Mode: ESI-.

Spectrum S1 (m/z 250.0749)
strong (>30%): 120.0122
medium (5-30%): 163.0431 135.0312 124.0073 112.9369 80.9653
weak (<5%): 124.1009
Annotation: Formula: undetermined. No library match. Retention time: 1.2 min. Collision energy 30.

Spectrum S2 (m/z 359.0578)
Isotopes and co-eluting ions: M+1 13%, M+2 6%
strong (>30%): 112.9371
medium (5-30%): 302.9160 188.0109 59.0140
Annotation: Likely inorganic or metal-containing ion. Confidence 0.65. Retention time: 1.5 min. Collision energy 30.

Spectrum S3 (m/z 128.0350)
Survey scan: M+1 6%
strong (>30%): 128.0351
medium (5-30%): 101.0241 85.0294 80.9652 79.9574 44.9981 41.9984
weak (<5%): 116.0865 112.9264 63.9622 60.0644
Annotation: Composition C5H6NO3-; not identified further. A better scan would help confirm this. Retention time: 1.6 min. Collision energy 30.

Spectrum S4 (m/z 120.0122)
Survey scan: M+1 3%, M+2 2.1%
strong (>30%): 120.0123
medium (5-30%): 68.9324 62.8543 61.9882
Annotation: Best ion formula, uncertain: C3H6NO2S-. May be an in-source fragment. Retention time: 3.0 min. Collision energy 30.

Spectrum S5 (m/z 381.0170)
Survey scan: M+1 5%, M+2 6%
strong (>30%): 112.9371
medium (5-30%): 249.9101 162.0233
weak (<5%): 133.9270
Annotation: Likely inorganic or metal-containing ion. Confidence 0.65. Retention time: 1.2 min. Collision energy 30.

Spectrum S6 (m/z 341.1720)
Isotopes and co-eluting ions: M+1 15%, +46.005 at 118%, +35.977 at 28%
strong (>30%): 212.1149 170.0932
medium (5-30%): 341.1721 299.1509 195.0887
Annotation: Formula: undetermined. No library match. Retention time: 3.1 min. Collision energy 30.

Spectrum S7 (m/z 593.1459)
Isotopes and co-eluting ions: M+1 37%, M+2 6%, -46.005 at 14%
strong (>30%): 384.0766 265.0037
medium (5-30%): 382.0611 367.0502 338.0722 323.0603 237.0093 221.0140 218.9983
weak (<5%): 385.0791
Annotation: Tentative formulas, best first: C22H29N2O17-, score 0.70. If C22H29N2O17-: fragment formulas: 384.0766 C12H18NO13-, 382.0611 C12H16NO13-, 367.0502 C12H15O13-, 338.0722 C11H16NO11-, 323.0603 C11H15O11-, 265.0037 C4H9O13-, 237.0093 C3H9O12-, 221.0140 C3H9O11-, 218.9983 C3H7O11-. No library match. Retention time: 1.8 min. Collision energy 30.

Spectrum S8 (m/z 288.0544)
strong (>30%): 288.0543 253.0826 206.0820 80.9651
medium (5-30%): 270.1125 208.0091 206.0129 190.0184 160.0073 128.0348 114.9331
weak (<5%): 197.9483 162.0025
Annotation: Best ion formula, uncertain: C11H14NO6S-. Confidence 0.51. The spectrum may be mixed. Retention time: 1.3 min. Collision energy 30.
Peak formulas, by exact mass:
- 80.9651 HO3S-
- 128.0348 C5H6NO3-
- 160.0073 C5H6NO3S-
- 190.0184 C6H8NO4S- (C5H6O2 lost)
- 206.0129 C6H8NO5S- (C5H6O lost)
- 206.0820 C11H12NO3- (H2O3S lost)
- 288.0543 C11H14NO6S- (precursor)

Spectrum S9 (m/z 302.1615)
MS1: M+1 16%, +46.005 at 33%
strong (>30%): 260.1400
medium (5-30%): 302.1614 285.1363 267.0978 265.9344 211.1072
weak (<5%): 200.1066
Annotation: Tentatively N=C(N)NCCCC1NC(=O)C(Cc2ccccc2)NC1=O or a related isomer (C15H21N5O2, [M-H]-). Confidence 0.56. Retention time: 3.0 min. Collision energy 30.
Candidates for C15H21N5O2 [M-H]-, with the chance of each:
- N=C(N)NCCCC1NC(=O)C(Cc2ccccc2)NC1=O: 0.56
- none of these: 0.44
Peak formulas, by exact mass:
- 260.1400 C14H18N3O2- (CH2N2 lost)
- 302.1614 C15H20N5O2- (precursor)

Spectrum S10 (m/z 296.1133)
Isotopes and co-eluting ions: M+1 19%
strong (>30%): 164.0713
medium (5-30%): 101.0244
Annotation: Ion C14H18NO6-, likely [M-H]- of C14H19NO6; structure open. Confidence 0.90. Retention time: 2.1 min. Collision energy 30.
Peak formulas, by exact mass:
- 101.0244 C4H5O3-
- 164.0713 C9H10NO2-

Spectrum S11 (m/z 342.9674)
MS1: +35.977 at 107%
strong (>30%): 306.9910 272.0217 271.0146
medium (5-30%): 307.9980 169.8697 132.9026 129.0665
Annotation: Mass differences fit HCl to 306.9910. Formula: undetermined. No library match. Retention time: 2.3 min. Collision energy 30.

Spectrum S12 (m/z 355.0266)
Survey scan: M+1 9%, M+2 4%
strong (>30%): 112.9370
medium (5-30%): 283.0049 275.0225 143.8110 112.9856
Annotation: Likely inorganic or metal-containing ion. Confidence 0.65. Retention time: 1.7 min. Collision energy 30.

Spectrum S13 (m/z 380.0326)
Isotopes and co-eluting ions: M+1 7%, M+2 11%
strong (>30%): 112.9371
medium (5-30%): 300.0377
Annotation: Likely inorganic or metal-containing ion. Confidence 0.65. Retention time: 1.1 min. Collision energy 30.

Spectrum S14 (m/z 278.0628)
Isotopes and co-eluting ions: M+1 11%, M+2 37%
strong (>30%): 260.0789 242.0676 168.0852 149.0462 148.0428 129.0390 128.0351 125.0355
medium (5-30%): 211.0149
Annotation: Best ion formula, uncertain: C10H14ClN2O5-. What was isolated is the M+1 isotope of that ion. Retention time: 1.6 min. Collision energy 30.

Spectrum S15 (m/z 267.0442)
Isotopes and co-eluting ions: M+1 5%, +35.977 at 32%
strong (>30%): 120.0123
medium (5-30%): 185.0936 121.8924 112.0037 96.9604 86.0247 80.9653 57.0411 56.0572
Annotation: Tentative formulas, best first: C11H11N2O4S-, score 0.75. Top candidate: [M-H]- of C11H12N2O4S. If C11H11N2O4S-: main product ions: 120.0123 C3H6NO2S-, 112.0037 C4H2NO3-, 96.9604 HO4S-, 86.0247 C3H4NO2-, 80.9653 HO3S-. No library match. Retention time: 3.0 min. Collision energy 30.

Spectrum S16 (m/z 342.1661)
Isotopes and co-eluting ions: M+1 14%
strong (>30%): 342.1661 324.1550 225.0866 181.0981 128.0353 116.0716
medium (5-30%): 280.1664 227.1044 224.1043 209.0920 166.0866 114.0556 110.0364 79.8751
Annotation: Likely Pro-Glu-Val, CC(C)C(NC(=O)C(CCC(=O)O)NC(=O)C1CCCN1)C(=O)O or a close isomer (C15H25N3O6, [M-H]-). Confidence 0.74. Retention time: 2.9 min. Collision energy 30.
Candidates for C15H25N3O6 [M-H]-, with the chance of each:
- Pro-Glu-Val, CC(C)C(NC(=O)C(CCC(=O)O)NC(=O)C1CCCN1)C(=O)O: 0.74
- none of these: 0.26
Peak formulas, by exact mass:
- 110.0364 C4H4N3O-
- 114.0556 C5H8NO2-
- 116.0716 C5H10NO2-
- 128.0353 C5H6NO3-
- 166.0866 C9H12NO2-
- 181.0981 C9H13N2O2-
- 209.0920 C10H13N2O3-
- 224.1043 C10H14N3O3-
- 280.1664 C14H22N3O3- (CH2O3 lost)
- 324.1550 C15H22N3O5- (H2O lost)
- 342.1661 C15H24N3O6- (precursor)

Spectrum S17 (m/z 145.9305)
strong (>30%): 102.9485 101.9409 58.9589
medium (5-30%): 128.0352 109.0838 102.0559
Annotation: Likely inorganic or metal-containing ion. Confidence 0.80. Retention time: 2.1 min. Collision energy 30.

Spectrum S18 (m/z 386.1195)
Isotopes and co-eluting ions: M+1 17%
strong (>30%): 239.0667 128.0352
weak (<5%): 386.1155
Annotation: Best ion formula, uncertain: C15H20N3O9-. Confidence 0.81. Retention time: 1.5 min. Collision energy 30.
Peak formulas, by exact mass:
- 128.0352 C5H6NO3-
- 239.0667 C10H11N2O5-
- 386.1155 C15H20N3O9- (precursor)

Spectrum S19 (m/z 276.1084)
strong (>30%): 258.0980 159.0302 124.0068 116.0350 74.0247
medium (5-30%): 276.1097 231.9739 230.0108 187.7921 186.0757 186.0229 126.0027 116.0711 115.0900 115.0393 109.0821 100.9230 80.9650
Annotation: Best ion formula, uncertain: C11H18NO7-. Confidence 0.79. The spectrum may be mixed. Retention time: 3.0 min. Collision energy 30.
Peak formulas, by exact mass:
- 74.0247 C2H4NO2-
- 115.0393 C5H7O3-
- 116.0350 C4H6NO3-
- 116.0711 C5H10NO2-
- 159.0302 C6H7O5-
- 258.0980 C11H16NO6- (H2O lost)
- 276.1097 C11H18NO7- (precursor)

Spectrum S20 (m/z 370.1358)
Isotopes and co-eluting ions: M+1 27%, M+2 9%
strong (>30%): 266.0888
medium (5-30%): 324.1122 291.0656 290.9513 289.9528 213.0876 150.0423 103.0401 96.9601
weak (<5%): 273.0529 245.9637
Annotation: Tentative formulas, best first: C14H28NO6S2-, score 0.21. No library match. Retention time: 1.1 min. Collision energy 30.

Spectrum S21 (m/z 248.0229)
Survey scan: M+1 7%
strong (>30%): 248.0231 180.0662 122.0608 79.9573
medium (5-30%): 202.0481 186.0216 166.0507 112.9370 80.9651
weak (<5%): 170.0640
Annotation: Ion C8H10NO6S-, likely [M-H]- of C8H11NO6S; structure open. Confidence 0.71. Retention time: 1.2 min. Collision energy 30.
Peak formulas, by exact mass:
- 80.9651 HO3S-
- 122.0608 C7H8NO-
- 166.0507 C8H8NO3- (H2O3S lost)
- 248.0231 C8H10NO6S- (precursor)

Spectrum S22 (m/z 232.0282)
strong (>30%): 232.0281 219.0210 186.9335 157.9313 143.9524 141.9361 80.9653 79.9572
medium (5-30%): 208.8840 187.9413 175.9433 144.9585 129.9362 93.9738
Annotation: Best ion formula, uncertain: C8H10NO5S-. Confidence 0.51. The spectrum may be mixed. Retention time: 3.1 min. Collision energy 30.
Peak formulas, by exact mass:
- 80.9653 HO3S-
- 143.9524 C4O4S-•
- 219.0210 C7H9NO5S-•
- 232.0281 C8H10NO5S- (precursor)

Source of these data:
Organism or sample type: Mus musculus
Instrument: Thermo Orbitrap Exploris 120
This injection: treatment: saline control (gavage); dose: 0 mg/kg; time: 8 weeks; strain: C57BL/6J; extract: 80% methanol-water; material: ileal contents
Title: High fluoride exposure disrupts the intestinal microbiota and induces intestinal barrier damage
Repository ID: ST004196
